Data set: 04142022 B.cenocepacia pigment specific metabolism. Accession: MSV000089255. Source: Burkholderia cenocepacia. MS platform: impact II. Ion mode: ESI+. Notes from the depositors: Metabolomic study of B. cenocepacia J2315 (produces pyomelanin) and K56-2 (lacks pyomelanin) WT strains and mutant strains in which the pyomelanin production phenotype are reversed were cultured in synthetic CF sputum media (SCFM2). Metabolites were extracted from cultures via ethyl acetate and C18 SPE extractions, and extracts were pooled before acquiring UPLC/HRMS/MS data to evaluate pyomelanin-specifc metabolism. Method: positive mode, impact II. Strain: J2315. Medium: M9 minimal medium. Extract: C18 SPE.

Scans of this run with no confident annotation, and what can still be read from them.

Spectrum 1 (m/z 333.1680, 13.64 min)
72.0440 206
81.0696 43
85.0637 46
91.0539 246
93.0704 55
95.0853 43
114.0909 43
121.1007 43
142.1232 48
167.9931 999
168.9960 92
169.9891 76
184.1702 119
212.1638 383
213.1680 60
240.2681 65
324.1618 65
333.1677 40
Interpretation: Low-mass fragments fit 91.0539 C7H7+, 72.0440 C3H6NO+. Commonly read as 91.0539 (benzyl or tropylium), though other structures fit. No confident formula. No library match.

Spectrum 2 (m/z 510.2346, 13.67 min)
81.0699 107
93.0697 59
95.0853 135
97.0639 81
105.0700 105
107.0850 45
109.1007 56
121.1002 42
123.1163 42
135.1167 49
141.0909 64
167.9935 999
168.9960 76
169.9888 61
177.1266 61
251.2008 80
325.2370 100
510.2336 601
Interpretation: Low-mass fragments fit 141.0909 C8H13O2+, 109.1007 C8H13+, 105.0700 C8H9+, 95.0853 C7H11+, 93.0697 C7H9+, 81.0699 C6H9+. No confident formula. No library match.

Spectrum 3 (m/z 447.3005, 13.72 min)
119.0849 66 C9H11+
121.0652 202 C8H9O+
137.0961 73 C9H13O+
149.1322 48 C11H17+
161.0984 77
167.9947 87
177.1274 935 C12H17O+
178.1304 91
215.1185 244
216.1209 46
227.1182 251 C14H15N2O+
228.1201 61
271.1805 272 C17H23N2O+
272.1836 74
283.1808 462 C18H23N2O+
284.1825 108
335.1746 92 C21H23N2O2+
336.1771 38
391.2379 154 C25H31N2O2+ (loss of C4H8)
392.2406 49
447.3009 999 C29H39N2O2+ (precursor)
Interpretation: Likely formula C29H38N2O2 ([M+H]+, ion C29H39N2O2+). Estimated probability 0.78.

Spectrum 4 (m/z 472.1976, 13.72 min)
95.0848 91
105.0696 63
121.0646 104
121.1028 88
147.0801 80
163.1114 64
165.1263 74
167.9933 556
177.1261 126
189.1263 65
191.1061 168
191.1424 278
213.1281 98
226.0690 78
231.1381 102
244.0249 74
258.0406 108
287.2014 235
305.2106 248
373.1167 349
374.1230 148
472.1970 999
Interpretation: Low-mass fragments fit 163.1114 C11H15O+, 121.0646 C8H9O+, 105.0696 C8H9+, 95.0848 C7H11+. No confident formula. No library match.

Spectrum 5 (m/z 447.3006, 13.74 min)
119.0852 67 C9H11+
121.0649 163 C8H9O+
137.0954 88 C9H13O+
149.1324 40 C11H17+
161.0969 54
167.9933 65
177.1272 843 C12H17O+
178.1311 87
215.1182 204 C13H15N2O+
216.1204 45
227.1177 298 C14H15N2O+
228.1214 48
271.1803 278 C17H23N2O+
272.1832 71
283.1805 466 C18H23N2O+
284.1839 111
335.1761 87
391.2377 145 C25H31N2O2+ (loss of C4H8)
392.2411 51
447.2999 999 C29H39N2O2+ (precursor)
Interpretation: Likely formula C29H38N2O2 ([M+H]+, ion C29H39N2O2+). Estimated probability 0.78.

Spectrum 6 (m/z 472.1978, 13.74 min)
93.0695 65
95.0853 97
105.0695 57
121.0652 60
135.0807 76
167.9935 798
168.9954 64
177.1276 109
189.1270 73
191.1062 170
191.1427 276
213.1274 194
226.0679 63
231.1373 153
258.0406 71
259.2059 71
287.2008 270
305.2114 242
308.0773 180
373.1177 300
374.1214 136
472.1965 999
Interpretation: Low-mass fragments fit 135.0807 C9H11O+, 105.0695 C8H9+, 95.0853 C7H11+, 93.0695 C7H9+. No confident formula. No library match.

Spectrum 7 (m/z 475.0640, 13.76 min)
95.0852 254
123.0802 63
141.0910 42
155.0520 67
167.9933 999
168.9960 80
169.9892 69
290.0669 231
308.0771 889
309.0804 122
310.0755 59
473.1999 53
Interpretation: Low-mass fragments fit 123.0802 C8H11O+, 95.0852 C7H11+. No confident formula. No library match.

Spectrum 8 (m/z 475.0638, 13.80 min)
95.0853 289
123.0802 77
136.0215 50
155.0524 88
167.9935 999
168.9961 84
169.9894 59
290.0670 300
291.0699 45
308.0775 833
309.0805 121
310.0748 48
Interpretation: Low-mass fragments fit 123.0802 C8H11O+, 95.0853 C7H11+. No confident formula. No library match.

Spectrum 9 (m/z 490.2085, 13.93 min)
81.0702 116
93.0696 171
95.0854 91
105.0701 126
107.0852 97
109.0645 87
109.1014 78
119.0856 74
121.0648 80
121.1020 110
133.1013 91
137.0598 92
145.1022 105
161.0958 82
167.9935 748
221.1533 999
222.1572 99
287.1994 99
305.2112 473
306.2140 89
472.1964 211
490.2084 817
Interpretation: Mass differences fit H2O to 472.1964. Low-mass fragments fit 137.0598 C8H9O2+, 133.1013 C10H13+, 121.0648 C8H9O+, 119.0856 C9H11+, 109.1014 C8H13+, 109.0645 C7H9O+, 107.0852 C8H11+, 105.0701 C8H9+, 95.0854 C7H11+, 93.0696 C7H9+, 81.0702 C6H9+. No confident formula. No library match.

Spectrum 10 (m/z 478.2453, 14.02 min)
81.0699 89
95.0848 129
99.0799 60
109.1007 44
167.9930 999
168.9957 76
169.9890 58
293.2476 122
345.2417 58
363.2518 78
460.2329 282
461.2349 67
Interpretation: Low-mass fragments fit 99.0799 C6H11O+, 95.0848 C7H11+, 81.0699 C6H9+. No confident formula. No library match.

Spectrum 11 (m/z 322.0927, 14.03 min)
85.0278 47 C4H5O2+
99.0804 60 C6H11O+
148.0216 84 C8H6NS+
155.1061 43 C9H15O2+
162.0368 60 C9H8NS+
166.9862 113 C7H5NS2+•
167.9936 658 C7H6NS2+
168.9958 65
181.0014 43
182.0089 58 C8H8NS2+
219.1371 66 C14H19O2+
224.0196 999 C10H10NOS2+ (loss of C6H10O)
225.0221 116
226.0157 42
280.0824 102 C14H18NOS2+ (loss of C2H2O)
322.0933 341 C16H20NO2S2+ (precursor)
Interpretation: Likely formula C16H19NO2S2 ([M+H]+, ion C16H20NO2S2+). Likely class: Benzothiazoles. Estimated probability 0.70.
Structure candidates for C16H19NO2S2 [M+H]+, most likely first: CCCCCC(=O)C(Sc1nc2ccccc2s1)C(C)=O (in silico) (0.15); other (0.85)

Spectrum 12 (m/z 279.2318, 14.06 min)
67.0539 254 C5H7+
79.0538 172 C6H7+
81.0696 999 C6H9+
82.0723 56
91.0539 54 C7H7+
93.0693 152 C7H9+
95.0852 890 C7H11+
96.0891 80
105.0700 55 C8H9+
107.0853 80 C8H11+
109.1006 547 C8H13+
110.1039 55
119.0853 56 C9H11+
121.1004 76 C9H13+
123.1164 314 C9H15+
135.1170 54 C10H15+
137.1321 131 C10H17+
149.0230 399
209.1522 64 C13H21O2+ (loss of C5H10)
223.1689 56 C14H23O2+ (loss of C4H8)
261.2215 84 C18H29O+ (loss of H2O)
279.2316 902 C18H31O2+ (precursor)
Interpretation: Likely the lipid FA 18:3 (C18H30O2, [M+H]+). Estimated probability 0.81.

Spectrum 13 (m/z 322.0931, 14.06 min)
99.0794 43 C6H11O+
148.0210 51 C8H6NS+
155.1060 40 C9H15O2+
162.0370 50 C9H8NS+
166.9855 114 C7H5NS2+•
167.9930 550 C7H6NS2+
168.9948 47
181.0001 42
182.0077 41
219.1375 53 C14H19O2+
224.0191 999 C10H10NOS2+ (loss of C6H10O)
225.0226 108
226.0159 55
280.0819 124 C14H18NOS2+ (loss of C2H2O)
322.0926 350 C16H20NO2S2+ (precursor)
Interpretation: Likely formula C16H19NO2S2 ([M+H]+, ion C16H20NO2S2+). Likely class: Benzothiazoles. Estimated probability 0.70.
Structure candidates for C16H19NO2S2 [M+H]+, most likely first: CCCCCC(=O)C(Sc1nc2ccccc2s1)C(C)=O (in silico) (0.15); other (0.85)

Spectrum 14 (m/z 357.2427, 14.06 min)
119.0853 50 C9H11+
137.0594 250 C8H9O2+
137.0959 72 C9H13O+
177.1270 999 C12H17O+
178.1306 109
193.1223 97 C12H17O2+
355.2815 87
Interpretation: Likely formula C23H32O3 ([M+H]+, ion C23H33O3+). Likely class: Benzene and substituted derivatives. Estimated probability 0.77.

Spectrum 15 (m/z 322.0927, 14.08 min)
99.0804 55 C6H11O+
148.0211 68 C8H6NS+
155.1065 41 C9H15O2+
162.0372 59 C9H8NS+
166.9854 143 C7H5NS2+•
167.9931 671 C7H6NS2+
168.9959 56
182.0087 52 C8H8NS2+
224.0195 999 C10H10NOS2+ (loss of C6H10O)
225.0230 98
226.0157 52
280.0822 115 C14H18NOS2+ (loss of C2H2O)
322.0927 322 C16H20NO2S2+ (precursor)
Interpretation: Likely formula C16H19NO2S2 ([M+H]+, ion C16H20NO2S2+). Likely class: Benzothiazoles. Estimated probability 0.70.
Structure candidates for C16H19NO2S2 [M+H]+, most likely first: CCCCCC(=O)C(Sc1nc2ccccc2s1)C(C)=O (in silico) (0.15); other (0.85)

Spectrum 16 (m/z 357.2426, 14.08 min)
119.0852 68 C9H11+
137.0598 287 C8H9O2+
137.0959 64 C9H13O+
177.1273 999 C12H17O+
178.1306 113
193.1222 120 C12H17O2+
355.2814 103
Interpretation: Likely formula C23H32O3 ([M+H]+, ion C23H33O3+). Likely class: Benzene and substituted derivatives. Estimated probability 0.77.

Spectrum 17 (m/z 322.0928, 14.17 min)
99.0803 48 C6H11O+
148.0211 61 C8H6NS+
162.0370 53 C9H8NS+
166.9855 133 C7H5NS2+•
167.9933 560 C7H6NS2+
168.9959 50
182.0089 53 C8H8NS2+
224.0197 999 C10H10NOS2+ (loss of C6H10O)
225.0225 109
226.0158 51
280.0824 130 C14H18NOS2+ (loss of C2H2O)
322.0927 394 C16H20NO2S2+ (precursor)
Interpretation: Likely formula C16H19NO2S2 ([M+H]+, ion C16H20NO2S2+). Likely class: Benzothiazoles. Estimated probability 0.70.
Structure candidates for C16H19NO2S2 [M+H]+, most likely first: CCCCCC(=O)C(Sc1nc2ccccc2s1)C(C)=O (in silico) (0.15); other (0.85)

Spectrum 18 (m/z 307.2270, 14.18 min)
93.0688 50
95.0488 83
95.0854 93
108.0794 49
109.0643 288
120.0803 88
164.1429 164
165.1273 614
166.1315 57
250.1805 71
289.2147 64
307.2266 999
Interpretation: Formula candidates: C19H31O3+ (score 0.93, explains 57%). If C19H31O3+: main product ions: 289.2147 C19H29O2+, 165.1273 C11H17O+, 109.0643 C7H9O+, 95.0854 C7H11+, 95.0488 C6H7O+, 93.0688 C7H9+. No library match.

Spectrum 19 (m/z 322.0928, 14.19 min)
99.0803 46 C6H11O+
148.0214 61 C8H6NS+
162.0370 50 C9H8NS+
166.9854 128 C7H5NS2+•
167.9933 561 C7H6NS2+
168.9958 47
182.0090 54 C8H8NS2+
224.0197 999 C10H10NOS2+ (loss of C6H10O)
225.0226 106
226.0159 46
280.0824 125 C14H18NOS2+ (loss of C2H2O)
322.0929 378 C16H20NO2S2+ (precursor)
Interpretation: Likely formula C16H19NO2S2 ([M+H]+, ion C16H20NO2S2+). Likely class: Benzothiazoles. Estimated probability 0.70.
Structure candidates for C16H19NO2S2 [M+H]+, most likely first: CCCCCC(=O)C(Sc1nc2ccccc2s1)C(C)=O (in silico) (0.15); other (0.85)

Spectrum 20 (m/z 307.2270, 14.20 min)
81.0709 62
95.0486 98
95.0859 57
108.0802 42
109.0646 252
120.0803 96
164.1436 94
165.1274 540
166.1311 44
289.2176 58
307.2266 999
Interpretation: Formula candidates: C19H31O3+ (score 0.94, explains 54%). If C19H31O3+: fragments: 165.1274 C11H17O+, 109.0646 C7H9O+, 95.0859 C7H11+, 95.0486 C6H7O+. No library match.

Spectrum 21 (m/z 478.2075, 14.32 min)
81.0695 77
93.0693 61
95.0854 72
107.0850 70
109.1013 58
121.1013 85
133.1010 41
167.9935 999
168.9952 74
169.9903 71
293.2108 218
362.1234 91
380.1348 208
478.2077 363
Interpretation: Low-mass fragments fit 121.1013 C9H13+, 109.1013 C8H13+, 107.0850 C8H11+, 95.0854 C7H11+, 93.0693 C7H9+, 81.0695 C6H9+. Formula candidates: C25H36NO4S2+ (score 0.40, explains 90%). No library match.

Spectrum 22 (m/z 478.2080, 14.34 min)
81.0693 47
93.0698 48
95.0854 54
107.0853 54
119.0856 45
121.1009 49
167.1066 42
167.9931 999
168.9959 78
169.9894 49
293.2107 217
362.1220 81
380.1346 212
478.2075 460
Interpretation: Low-mass fragments fit 107.0853 C8H11+, 95.0854 C7H11+. No confident formula. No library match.
